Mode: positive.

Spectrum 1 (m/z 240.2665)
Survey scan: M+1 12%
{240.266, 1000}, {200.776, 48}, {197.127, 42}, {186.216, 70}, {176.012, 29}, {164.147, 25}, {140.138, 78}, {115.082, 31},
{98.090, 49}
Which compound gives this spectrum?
Ion formula C16H34N+; adduct and structure open. May be an in-source fragment. Eluted at 451 s. CE 15.

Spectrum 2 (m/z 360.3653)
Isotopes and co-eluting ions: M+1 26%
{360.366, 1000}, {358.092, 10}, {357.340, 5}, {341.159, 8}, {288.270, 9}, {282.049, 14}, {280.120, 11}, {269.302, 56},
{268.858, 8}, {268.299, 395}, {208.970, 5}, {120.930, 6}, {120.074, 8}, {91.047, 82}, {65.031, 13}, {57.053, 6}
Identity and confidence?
Ranked ion formulas (unconfirmed): C25H46N+ (35% of fragment height). Eluted at 452 s. CE 15.

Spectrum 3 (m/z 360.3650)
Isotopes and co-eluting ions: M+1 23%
{360.365, 1000}, {339.843, 5}, {337.659, 5}, {324.709, 6}, {322.675, 6}, {309.315, 6}, {297.232, 8}, {292.251, 7},
{270.309, 20}, {270.248, 6}, {269.299, 52}, {268.719, 5}, {268.298, 218} [C18H38N+ loss of C7H8], {254.741, 13}, {244.203, 17}, {234.121, 10},
{202.136, 6}, {172.105, 8}, {170.143, 11}, {131.068, 12}, {115.073, 10}, {92.049, 13}, {91.049, 62}, {91.046, 51},
{72.074, 5}, {58.059, 10}
Identity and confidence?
Likely Cetalkonium, CCCCCCCCCCCCCCCC[N+](C)(C)Cc1ccccc1 or a close isomer (C25H46N, [M]+). Likely class: Benzene and substituted derivatives. This scan alone may not settle the call. Eluted at 447 s. CE 15.
Chance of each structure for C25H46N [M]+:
- Cetalkonium, CCCCCCCCCCCCCCCC[N+](C)(C)Cc1ccccc1 (88%)
- none of these (12%)

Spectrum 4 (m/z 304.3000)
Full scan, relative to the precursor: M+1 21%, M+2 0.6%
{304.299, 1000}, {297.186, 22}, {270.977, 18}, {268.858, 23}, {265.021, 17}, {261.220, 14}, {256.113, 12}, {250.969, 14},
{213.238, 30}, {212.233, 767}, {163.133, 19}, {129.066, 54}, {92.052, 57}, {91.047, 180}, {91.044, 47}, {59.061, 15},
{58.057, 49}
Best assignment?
Ion formula C21H38N+; adduct and structure open. This scan alone may not settle the call. Eluted at 446 s. CE 15.

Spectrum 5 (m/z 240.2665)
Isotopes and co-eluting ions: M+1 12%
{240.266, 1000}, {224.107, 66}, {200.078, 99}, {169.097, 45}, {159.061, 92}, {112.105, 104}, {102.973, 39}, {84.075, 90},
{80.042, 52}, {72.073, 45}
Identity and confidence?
Ion formula C16H34N+; adduct and structure open. May be an in-source fragment. Eluted at 450 s. CE 15.

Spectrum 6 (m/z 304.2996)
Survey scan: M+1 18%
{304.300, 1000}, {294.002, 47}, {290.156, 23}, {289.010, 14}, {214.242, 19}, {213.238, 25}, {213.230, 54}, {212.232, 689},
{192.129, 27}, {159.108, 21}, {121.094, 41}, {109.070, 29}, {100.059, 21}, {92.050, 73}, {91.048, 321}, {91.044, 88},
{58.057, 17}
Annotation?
Ion formula C21H38N+; adduct and structure open. Much of the strong signal is not assigned to this ion. Eluted at 451 s. CE 15.

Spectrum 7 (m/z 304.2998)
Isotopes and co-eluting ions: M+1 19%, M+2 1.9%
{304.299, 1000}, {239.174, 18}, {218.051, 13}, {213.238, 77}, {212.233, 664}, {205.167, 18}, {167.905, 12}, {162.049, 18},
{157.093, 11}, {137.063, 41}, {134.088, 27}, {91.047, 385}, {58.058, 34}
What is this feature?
Ion formula C21H38N+; adduct and structure open. This scan alone may not settle the call. Much of the strong signal is not assigned to this ion. Eluted at 444 s. CE 15.

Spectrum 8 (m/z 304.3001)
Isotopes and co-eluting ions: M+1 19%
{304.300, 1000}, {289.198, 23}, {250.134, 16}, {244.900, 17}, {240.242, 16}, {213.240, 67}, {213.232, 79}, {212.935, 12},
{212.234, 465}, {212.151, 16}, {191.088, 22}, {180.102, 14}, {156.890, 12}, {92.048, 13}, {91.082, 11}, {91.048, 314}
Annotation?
Ion formula C21H38N+; adduct and structure open. This scan alone may not settle the call. Eluted at 449 s. CE 15.

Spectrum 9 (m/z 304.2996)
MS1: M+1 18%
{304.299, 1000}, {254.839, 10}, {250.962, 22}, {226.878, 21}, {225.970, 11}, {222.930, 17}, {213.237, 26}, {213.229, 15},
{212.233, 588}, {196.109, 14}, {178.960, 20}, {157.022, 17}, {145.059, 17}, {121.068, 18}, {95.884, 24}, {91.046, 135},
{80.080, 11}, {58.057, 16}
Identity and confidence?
Ion formula C21H38N+; adduct and structure open. This scan alone may not settle the call. Eluted at 452 s. CE 15.

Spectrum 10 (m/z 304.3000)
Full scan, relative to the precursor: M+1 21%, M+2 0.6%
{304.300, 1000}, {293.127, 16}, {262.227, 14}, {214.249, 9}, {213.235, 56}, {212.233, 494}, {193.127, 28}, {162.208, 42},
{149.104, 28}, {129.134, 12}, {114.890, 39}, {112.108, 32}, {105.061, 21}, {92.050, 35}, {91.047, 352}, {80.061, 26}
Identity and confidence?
Ion formula C21H38N+; adduct and structure open. This scan alone may not settle the call. Eluted at 445 s. CE 15.

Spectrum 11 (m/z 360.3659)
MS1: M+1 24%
{360.365, 1000} [precursor], {311.035, 8}, {294.275, 5}, {283.206, 10}, {280.018, 6}, {273.021, 5}, {270.304, 6}, {269.723, 6},
{269.317, 6}, {269.302, 42}, {268.299, 350} [C18H38N+ loss of C7H8], {249.788, 5}, {245.146, 8}, {226.038, 6}, {91.047, 83}, {65.031, 15},
{58.058, 12}
What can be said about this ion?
Likely Cetalkonium, CCCCCCCCCCCCCCCC[N+](C)(C)Cc1ccccc1 or a close isomer (C25H46N, [M]+). Likely class: Benzene and substituted derivatives. This scan alone may not settle the call. Eluted at 450 s. CE 15.
Chance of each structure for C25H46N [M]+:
- Cetalkonium, CCCCCCCCCCCCCCCC[N+](C)(C)Cc1ccccc1 (83%)
- none of these (17%)

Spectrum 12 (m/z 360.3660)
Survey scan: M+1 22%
{360.365, 1000} [precursor], {347.657, 14}, {344.761, 7}, {342.035, 6}, {337.406, 6}, {314.908, 8}, {311.115, 8}, {283.903, 8},
{282.275, 5}, {269.300, 36}, {269.292, 7}, {268.889, 9}, {268.817, 53}, {268.298, 466} [C18H38N+ loss of C7H8], {261.967, 6}, {254.243, 9},
{253.254, 11}, {228.787, 7}, {177.121, 8}, {161.825, 7}, {110.942, 5}, {92.050, 10}, {91.047, 153}, {84.087, 5},
{69.064, 9}, {58.059, 5}
Annotation?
Likely Cetalkonium, CCCCCCCCCCCCCCCC[N+](C)(C)Cc1ccccc1 or a close isomer (C25H46N, [M]+). This scan alone may not settle the call. Eluted at 443 s. CE 15.
Chance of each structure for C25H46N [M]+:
- Cetalkonium, CCCCCCCCCCCCCCCC[N+](C)(C)Cc1ccccc1 (76%)
- none of these (24%)

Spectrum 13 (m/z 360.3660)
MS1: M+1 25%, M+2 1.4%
{360.365, 1000} [precursor], {327.258, 8}, {324.988, 5}, {298.369, 16}, {269.306, 32}, {269.300, 49}, {268.299, 356} [C18H38N+ loss of C7H8], {263.155, 8},
{261.824, 5}, {260.121, 7}, {227.919, 6}, {227.189, 10}, {204.170, 8}, {170.089, 14}, {117.063, 5}, {97.060, 5},
{91.118, 6}, {91.048, 141}
Identity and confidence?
Likely Cetalkonium, CCCCCCCCCCCCCCCC[N+](C)(C)Cc1ccccc1 or a close isomer (C25H46N, [M]+). Likely class: Benzene and substituted derivatives. This scan alone may not settle the call. Eluted at 445 s. CE 15.
Chance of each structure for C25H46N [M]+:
- Cetalkonium, CCCCCCCCCCCCCCCC[N+](C)(C)Cc1ccccc1 (84%)
- none of these (16%)

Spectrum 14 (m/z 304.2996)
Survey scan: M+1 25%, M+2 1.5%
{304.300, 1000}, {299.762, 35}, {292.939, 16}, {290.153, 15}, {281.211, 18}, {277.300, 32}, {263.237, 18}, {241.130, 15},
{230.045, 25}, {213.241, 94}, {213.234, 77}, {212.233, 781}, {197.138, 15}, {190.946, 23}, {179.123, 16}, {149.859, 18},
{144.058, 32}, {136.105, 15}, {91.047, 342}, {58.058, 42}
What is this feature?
Ion formula C21H38N+; adduct and structure open. This scan alone may not settle the call. Much of the strong signal is not assigned to this ion. Eluted at 447 s. CE 15.

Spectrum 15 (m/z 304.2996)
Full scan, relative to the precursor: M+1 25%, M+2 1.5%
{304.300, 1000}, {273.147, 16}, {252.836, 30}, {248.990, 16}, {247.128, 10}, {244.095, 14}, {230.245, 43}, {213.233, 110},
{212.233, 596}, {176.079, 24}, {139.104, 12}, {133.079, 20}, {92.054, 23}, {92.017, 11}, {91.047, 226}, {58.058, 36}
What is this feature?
Ion formula C21H38N+; adduct and structure open. This scan alone may not settle the call. Eluted at 448 s. CE 15.

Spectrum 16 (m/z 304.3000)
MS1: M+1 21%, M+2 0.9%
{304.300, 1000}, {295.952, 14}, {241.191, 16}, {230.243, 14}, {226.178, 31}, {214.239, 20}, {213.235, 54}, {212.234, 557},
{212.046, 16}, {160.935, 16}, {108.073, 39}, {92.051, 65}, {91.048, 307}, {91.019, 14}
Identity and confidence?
Ion formula C21H38N+; adduct and structure open. This scan alone may not settle the call. Eluted at 455 s. CE 15.

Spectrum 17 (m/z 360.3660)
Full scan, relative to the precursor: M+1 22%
{360.365, 1000}, {353.060, 6}, {345.944, 5}, {326.116, 10}, {302.172, 9}, {297.969, 11}, {288.236, 17}, {286.312, 5},
{280.164, 12}, {277.204, 14}, {271.106, 7}, {270.305, 23}, {269.301, 109}, {268.298, 483} [C18H38N+ loss of C7H8], {268.278, 10}, {252.856, 6},
{244.127, 7}, {238.966, 7}, {218.932, 7}, {209.187, 6}, {201.257, 10}, {160.899, 5}, {112.104, 15}, {91.048, 264},
{73.075, 7}, {65.032, 9}, {58.058, 9}
Which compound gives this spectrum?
Likely Cetalkonium, CCCCCCCCCCCCCCCC[N+](C)(C)Cc1ccccc1 or a close isomer (C25H46N, [M]+). This scan alone may not settle the call. Eluted at 444 s. CE 15.
Chance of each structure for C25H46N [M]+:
- Cetalkonium, CCCCCCCCCCCCCCCC[N+](C)(C)Cc1ccccc1 (76%)
- none of these (24%)

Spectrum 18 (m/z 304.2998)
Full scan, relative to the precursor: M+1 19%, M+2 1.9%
{304.300, 881} [precursor], {287.740, 69}, {279.239, 23}, {270.222, 34}, {266.999, 24}, {250.961, 32}, {230.846, 20}, {229.017, 22},
{226.925, 21}, {222.933, 30}, {213.240, 72}, {213.235, 192}, {212.234, 1000} [C14H30N+ loss of C7H8], {206.092, 36}, {188.062, 29}, {186.085, 33},
{171.097, 60}, {123.073, 37}, {92.048, 33}, {91.047, 693}, {58.058, 52}
Which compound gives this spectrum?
Likely Benzododecinium, CCCCCCCCCCCC[N+](C)(C)Cc1ccccc1 or a close isomer (C21H38N, [M]+). Likely class: Benzene and substituted derivatives. This scan alone may not settle the call. Eluted at 443 s. CE 15.
Chance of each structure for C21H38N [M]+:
- Benzododecinium, CCCCCCCCCCCC[N+](C)(C)Cc1ccccc1 (86%)
- none of these (14%)

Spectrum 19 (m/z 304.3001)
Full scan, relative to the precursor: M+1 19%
{304.301, 1000} [precursor], {290.188, 18}, {266.996, 12}, {251.964, 39}, {214.243, 28}, {213.237, 196}, {212.234, 587} [C14H30N+ loss of C7H8], {131.081, 44},
{92.050, 43}, {91.047, 325}
What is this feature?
Likely Benzododecinium, CCCCCCCCCCCC[N+](C)(C)Cc1ccccc1 or a close isomer (C21H38N, [M]+). Likely class: Benzene and substituted derivatives. Eluted at 450 s. CE 15.
Chance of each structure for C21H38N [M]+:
- Benzododecinium, CCCCCCCCCCCC[N+](C)(C)Cc1ccccc1 (47%)
- none of these (53%)

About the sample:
Acquired on: Waters SYNAPT G2-S
